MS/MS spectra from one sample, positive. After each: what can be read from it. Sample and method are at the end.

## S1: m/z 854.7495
{95.087, 9%} C7H11+
{101.061, 9%} C5H9O2+
{109.102, 10%} C8H13+
{111.045, 23%} C6H7O2+
{129.055, 18%} C6H9O3+
{133.087, 7%}
{185.083, 13%} C9H13O4+
{278.943, 8%}
{441.327, 10%}
{469.357, 12%} C30H47NO3+•
{535.477, 9%}
{553.451, 24%} C33H61O6+
{579.537, 100%} C37H71O4+
{581.490, 10%}
Which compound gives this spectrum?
Tentative composition C51H100NO8+. Estimated probability 0.64. It comes off at 26.5 min.

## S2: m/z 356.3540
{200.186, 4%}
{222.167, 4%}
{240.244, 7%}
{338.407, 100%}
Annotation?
Ion formula C22H46NO2+; adduct and structure open. Some main peaks are unassigned, so the spectrum may be mixed. It comes off at 26.6 min.

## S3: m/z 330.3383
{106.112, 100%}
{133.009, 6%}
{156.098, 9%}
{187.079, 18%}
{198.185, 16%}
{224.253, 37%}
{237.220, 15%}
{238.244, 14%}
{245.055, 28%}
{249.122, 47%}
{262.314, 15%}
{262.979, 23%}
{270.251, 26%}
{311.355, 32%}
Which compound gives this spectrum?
Tentative composition C20H44NO2+. Some main peaks are unassigned, so the spectrum may be mixed. It comes off at 26.6 min.

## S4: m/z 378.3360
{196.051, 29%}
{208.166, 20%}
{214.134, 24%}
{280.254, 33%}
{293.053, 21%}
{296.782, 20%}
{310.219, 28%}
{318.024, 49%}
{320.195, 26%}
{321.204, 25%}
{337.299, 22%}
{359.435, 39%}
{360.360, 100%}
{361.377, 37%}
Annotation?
Tentative composition C22H45NNaO2+. This ion alone may not settle the call. Some main peaks are unassigned, so the spectrum may be mixed. It comes off at 26.7 min.

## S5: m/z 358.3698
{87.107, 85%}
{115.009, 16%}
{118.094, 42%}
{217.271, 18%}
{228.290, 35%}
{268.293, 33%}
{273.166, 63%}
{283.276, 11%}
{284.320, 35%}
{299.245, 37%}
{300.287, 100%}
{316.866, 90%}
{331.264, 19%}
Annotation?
Tentative composition C22H48NO2+. It comes off at 26.7 min.

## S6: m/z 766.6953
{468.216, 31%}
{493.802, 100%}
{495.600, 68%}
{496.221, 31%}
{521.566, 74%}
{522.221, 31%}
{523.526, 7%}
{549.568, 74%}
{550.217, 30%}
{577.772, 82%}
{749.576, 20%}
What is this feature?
Ion formula C47H92NO6+; adduct and structure open. This scan alone may not settle the call. Some main peaks are unassigned, so the spectrum may be mixed. It comes off at 26.7 min.

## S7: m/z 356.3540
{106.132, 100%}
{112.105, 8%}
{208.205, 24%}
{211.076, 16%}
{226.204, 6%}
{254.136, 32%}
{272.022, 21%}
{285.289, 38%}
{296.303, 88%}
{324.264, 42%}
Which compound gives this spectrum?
Tentative composition C22H46NO2+. Some main peaks are unassigned, so the spectrum may be mixed. It comes off at 26.8 min.

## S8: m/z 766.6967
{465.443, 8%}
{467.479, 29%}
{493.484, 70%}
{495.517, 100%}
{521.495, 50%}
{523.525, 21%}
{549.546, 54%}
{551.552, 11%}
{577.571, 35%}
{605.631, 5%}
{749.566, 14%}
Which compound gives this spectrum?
Ion formula C47H92NO6+; adduct and structure open. This scan alone may not settle the call. It comes off at 26.9 min.

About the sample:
Source: Homo sapiens
Mass spectrometer: LTQ Orbitrap Velos
Sample metadata: strain: HEK293T; treatment: viral protein NSP5 plasmid; time: 48 h; material: cells
Project: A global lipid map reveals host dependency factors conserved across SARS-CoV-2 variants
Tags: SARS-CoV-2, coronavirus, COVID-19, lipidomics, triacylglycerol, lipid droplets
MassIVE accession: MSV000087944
